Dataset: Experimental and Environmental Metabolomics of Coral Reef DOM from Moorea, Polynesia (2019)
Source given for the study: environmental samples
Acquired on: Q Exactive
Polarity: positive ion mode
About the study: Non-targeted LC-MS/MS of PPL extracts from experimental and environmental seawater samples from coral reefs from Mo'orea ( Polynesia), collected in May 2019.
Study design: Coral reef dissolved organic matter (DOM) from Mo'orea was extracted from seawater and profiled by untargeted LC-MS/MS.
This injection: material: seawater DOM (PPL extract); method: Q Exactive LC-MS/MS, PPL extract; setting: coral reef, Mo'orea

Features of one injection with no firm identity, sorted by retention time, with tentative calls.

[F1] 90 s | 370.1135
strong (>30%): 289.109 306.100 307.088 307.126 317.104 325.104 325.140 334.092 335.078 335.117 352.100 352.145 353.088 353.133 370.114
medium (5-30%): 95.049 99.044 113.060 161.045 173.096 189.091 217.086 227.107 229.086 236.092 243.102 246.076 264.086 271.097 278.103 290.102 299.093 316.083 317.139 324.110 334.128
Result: Tentative composition C16H20NO9+.

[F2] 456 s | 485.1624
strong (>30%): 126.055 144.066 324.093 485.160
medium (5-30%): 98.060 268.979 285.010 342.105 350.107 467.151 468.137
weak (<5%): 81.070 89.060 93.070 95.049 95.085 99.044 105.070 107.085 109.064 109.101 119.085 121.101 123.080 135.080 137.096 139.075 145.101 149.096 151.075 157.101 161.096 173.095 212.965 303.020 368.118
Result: Losses from the precursor: NH3 to 468.137. Small ions: 144.066 C6H10NO3+, 126.055 C6H8NO2+, 99.044 C5H7O2+, 98.060 C5H8NO+. Tentative formulas, best first: C29H26ClN2O3+ (91% of fragment height).

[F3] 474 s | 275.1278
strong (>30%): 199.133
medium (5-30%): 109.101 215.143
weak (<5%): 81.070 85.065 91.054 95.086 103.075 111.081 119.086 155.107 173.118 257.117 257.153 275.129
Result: Composition C16H19O4+; not identified further.

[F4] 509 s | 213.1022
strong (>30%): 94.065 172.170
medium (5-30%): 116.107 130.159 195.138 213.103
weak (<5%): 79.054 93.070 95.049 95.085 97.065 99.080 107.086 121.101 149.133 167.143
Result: [M+H]+ of C13H12N2O: 1,3-Diphenylurea, O=C(Nc1ccccc1)Nc1ccccc1. Much of the strong signal is not assigned to this ion.
